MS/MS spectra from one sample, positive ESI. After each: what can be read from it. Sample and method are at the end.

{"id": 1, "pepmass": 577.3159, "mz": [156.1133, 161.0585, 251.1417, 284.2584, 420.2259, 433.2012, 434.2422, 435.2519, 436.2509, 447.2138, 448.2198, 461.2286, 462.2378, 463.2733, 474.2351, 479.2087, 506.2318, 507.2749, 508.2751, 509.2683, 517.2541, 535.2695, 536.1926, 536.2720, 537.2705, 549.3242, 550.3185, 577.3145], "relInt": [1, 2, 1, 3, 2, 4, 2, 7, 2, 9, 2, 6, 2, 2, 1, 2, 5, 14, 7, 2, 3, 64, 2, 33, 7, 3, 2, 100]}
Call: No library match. Formula: undetermined. Losses from the precursor: C3H6 to 535.2695. Retention time: 601 s.

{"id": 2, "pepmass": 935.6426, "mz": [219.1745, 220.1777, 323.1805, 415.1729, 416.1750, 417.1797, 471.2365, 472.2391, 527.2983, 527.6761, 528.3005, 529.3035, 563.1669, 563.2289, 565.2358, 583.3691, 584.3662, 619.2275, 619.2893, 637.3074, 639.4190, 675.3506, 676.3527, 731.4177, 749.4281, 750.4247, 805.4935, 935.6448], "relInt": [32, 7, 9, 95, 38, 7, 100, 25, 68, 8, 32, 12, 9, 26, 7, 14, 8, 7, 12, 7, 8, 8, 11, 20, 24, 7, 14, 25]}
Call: [M+NH4]+ of C56H84O10; best candidate, uncertain: CC(C)(C)c1cc(CCC(=O)OCC(CO)(COC(=O)CCc2cc(C(C)(C)C)c(O)c(C(C)(C)C)c2)COC(=O)CCc2cc(C(C)(C)C)c(O)c(C(C)(C)C)c2)cc(C(C)(C)C)c1O. What was isolated is the M+1 isotope of that ion. Retention time: 604 s.

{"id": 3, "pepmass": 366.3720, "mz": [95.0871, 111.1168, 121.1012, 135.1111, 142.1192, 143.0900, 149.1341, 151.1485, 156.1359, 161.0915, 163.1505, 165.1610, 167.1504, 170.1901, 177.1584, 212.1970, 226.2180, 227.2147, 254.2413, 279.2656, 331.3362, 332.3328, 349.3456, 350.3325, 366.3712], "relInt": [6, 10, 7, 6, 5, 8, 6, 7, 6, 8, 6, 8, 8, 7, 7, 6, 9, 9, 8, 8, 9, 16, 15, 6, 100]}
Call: The ion is C24H48NO+. Retention time: 613 s.

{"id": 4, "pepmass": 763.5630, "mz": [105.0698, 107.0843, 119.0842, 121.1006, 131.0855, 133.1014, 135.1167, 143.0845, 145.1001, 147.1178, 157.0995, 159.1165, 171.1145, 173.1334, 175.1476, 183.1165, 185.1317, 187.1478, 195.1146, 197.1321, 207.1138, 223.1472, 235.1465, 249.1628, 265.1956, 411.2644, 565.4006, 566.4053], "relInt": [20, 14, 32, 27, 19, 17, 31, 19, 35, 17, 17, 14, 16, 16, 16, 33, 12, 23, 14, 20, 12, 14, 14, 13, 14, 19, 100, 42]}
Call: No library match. Formula: undetermined. Low-mass fragments fit 159.1165 C12H15+, 145.1001 C11H13+, 143.0845 C11H11+, 135.1167 C10H15+, 133.1014 C10H13+, 131.0855 C10H11+, 121.1006 C9H13+, 105.0698 C8H9+. Retention time: 625 s.

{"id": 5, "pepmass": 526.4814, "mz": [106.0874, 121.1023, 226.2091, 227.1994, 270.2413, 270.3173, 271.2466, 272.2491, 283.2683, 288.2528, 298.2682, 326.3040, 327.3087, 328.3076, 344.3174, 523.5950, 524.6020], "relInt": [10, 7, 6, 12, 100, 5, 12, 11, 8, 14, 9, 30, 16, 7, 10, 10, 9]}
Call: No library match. Tentative formulas, best first: C32H64NO4+ (42% of fragment height). Retention time: 661 s.

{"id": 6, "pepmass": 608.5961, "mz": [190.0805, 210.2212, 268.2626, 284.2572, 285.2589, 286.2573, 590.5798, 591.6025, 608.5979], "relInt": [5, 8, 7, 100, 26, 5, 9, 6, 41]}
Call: A weak lead: Cer 39:1;O2, C39H77NO3, [M+H]+. Retention time: 719 s.
Peak assignments: 210.2212: C14H28N+; 268.2626: C17H34NO+; 284.2572: C17H34NO2+; 608.5979: C39H78NO3+ precursor

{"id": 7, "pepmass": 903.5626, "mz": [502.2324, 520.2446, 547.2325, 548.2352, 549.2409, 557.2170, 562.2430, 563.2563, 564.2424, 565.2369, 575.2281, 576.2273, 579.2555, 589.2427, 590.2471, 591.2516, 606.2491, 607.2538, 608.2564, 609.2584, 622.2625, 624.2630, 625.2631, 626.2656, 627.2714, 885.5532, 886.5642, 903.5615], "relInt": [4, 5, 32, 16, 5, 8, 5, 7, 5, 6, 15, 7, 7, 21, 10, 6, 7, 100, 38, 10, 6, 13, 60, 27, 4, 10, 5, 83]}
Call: Best ion formula, uncertain: C55H75N4O7+. This spectrum alone may not be enough to confirm it. Retention time: 750 s.
Peak assignments: 547.2325: C33H31N4O4+; 548.2352: C30H34N3O7+; 575.2281: C34H31N4O5+; 579.2555: C34H35N4O5+; 589.2427: C35H33N4O5+; 606.2491: C37H36NO7+; 607.2538: C35H35N4O6+; 625.2631: C35H37N4O7+; 885.5532: C55H73N4O6+; 903.5615: C55H75N4O7+ precursor

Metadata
Source: Alcyonacea (coral)
Acquired on: maXis 4G
Preparation in this study: Extracts analysed on a maXis 4G Q-TOF mass spectrometer.
This injection: method: maXis 4G, LC-MS/MS; material: coral extract
Title: SIO coral
Tags: coral
Accession: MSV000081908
